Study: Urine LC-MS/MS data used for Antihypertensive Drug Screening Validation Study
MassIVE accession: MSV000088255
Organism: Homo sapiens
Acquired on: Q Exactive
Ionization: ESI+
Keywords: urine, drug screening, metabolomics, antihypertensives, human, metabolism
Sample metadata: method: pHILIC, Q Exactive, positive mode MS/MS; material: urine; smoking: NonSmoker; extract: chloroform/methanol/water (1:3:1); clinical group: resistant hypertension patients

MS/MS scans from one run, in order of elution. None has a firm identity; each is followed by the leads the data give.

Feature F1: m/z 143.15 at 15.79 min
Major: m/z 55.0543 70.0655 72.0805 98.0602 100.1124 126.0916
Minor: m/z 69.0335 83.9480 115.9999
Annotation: Unknown.

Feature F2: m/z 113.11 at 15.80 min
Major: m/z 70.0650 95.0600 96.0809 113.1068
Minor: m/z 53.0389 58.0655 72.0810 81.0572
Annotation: Unassigned.

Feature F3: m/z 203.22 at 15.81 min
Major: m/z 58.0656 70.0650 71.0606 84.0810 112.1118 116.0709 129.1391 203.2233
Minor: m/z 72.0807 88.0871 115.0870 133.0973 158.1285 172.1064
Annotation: Not annotated.

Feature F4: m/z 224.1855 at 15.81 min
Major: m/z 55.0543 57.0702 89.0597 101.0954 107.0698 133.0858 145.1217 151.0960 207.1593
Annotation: Small ions: 107.0698 C4H11O3+.

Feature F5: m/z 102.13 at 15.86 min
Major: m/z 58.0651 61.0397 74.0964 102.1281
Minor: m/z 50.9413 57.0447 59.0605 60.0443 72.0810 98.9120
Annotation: Unassigned.

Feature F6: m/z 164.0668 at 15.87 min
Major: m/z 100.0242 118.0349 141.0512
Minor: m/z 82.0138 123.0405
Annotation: Reads as magnesium adduct ion (MgC6H10N3O+).

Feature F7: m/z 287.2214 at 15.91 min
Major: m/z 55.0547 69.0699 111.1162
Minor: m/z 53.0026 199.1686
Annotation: Small ions: 69.0699 C5H9+, 55.0547 C4H7+.

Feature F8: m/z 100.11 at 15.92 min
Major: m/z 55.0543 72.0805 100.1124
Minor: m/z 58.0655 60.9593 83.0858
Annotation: Small ions: 72.0805 C4H10N+.

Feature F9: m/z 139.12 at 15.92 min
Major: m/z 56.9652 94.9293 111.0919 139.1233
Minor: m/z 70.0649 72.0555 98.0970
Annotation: No confident match or formula.

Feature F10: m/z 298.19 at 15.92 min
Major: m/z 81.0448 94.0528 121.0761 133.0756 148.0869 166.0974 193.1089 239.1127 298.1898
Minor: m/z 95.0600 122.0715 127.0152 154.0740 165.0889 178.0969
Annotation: Small ions: 166.0974 C8H12N3O+, 148.0869 C8H10N3+, 133.0756 C8H9N2+, 122.0715 C6H8N3+, 121.0761 C7H9N2+, 95.0600 C5H7N2+, 81.0448 C4H5N2+.

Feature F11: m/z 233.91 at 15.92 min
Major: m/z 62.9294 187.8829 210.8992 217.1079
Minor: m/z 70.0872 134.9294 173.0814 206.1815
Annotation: Reads as inorganic or metal-containing ion.

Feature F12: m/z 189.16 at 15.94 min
Major: m/z 84.0810 130.0863 189.1597
Minor: m/z 56.0497 60.0809 90.0491 107.0603 148.0869 179.1521
Annotation: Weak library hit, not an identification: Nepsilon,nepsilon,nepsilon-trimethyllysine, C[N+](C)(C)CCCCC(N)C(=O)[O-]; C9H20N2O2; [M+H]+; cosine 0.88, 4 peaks. Small ions: 130.0863 C6H12NO2+, 84.0810 C5H10N+, 60.0809 C3H10N+, 56.0497 C3H6N+.

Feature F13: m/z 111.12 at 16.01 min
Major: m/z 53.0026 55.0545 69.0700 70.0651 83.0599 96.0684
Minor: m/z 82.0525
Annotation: No confident match or formula.

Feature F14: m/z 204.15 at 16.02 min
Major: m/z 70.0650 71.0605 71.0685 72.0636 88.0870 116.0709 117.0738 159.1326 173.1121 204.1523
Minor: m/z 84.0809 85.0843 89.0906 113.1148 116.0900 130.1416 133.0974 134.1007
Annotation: Small ions: 84.0809 C5H10N+, 71.0605 C3H7N2+, 70.0650 C4H8N+.

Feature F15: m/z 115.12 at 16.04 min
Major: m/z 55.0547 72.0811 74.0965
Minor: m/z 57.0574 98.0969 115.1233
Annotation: No annotation.

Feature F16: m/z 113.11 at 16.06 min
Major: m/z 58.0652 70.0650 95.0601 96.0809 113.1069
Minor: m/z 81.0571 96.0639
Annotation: Unknown.

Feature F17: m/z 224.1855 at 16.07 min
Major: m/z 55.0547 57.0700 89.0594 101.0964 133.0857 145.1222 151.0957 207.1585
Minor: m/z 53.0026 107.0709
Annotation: Unknown.

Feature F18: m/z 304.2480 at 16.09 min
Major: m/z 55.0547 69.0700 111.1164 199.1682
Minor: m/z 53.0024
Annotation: Small ions: 111.1164 C8H15+, 69.0700 C5H9+.

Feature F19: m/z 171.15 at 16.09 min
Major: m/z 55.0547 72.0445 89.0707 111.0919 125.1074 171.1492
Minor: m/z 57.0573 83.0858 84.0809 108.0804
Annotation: Small ions: 125.1074 C7H13N2+, 111.0919 C6H11N2+, 89.0707 C3H9N2O+, 84.0809 C5H10N+, 72.0445 C3H6NO+, 55.0547 C4H7+.

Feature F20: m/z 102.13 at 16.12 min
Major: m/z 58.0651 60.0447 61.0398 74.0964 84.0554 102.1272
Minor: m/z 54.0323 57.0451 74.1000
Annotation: Unknown.

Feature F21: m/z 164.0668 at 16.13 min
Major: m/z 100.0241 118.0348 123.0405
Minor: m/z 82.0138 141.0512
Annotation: Reads as magnesium adduct ion (MgC6H10N3O+).

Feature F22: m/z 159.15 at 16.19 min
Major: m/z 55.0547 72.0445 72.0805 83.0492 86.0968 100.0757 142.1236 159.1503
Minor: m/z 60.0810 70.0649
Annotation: Small ions: 100.0757 C5H10NO+, 86.0968 C5H12N+, 72.0805 C4H10N+, 72.0445 C3H6NO+, 70.0649 C4H8N+, 60.0810 C3H10N+, 55.0547 C4H7+.

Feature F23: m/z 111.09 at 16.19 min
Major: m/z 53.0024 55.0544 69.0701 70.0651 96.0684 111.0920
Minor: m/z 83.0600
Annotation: Small ions: 83.0600 C4H7N2+, 70.0651 C4H8N+, 69.0701 C5H9+, 55.0544 C4H7+.

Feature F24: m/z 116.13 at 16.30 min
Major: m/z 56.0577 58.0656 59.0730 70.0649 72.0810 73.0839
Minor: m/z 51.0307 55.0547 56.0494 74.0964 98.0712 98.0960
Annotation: Small ions: 74.0964 C4H12N+, 72.0810 C4H10N+, 58.0656 C3H8N+.

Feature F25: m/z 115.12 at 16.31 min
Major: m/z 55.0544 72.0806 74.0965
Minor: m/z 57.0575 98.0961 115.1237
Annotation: Unassigned.
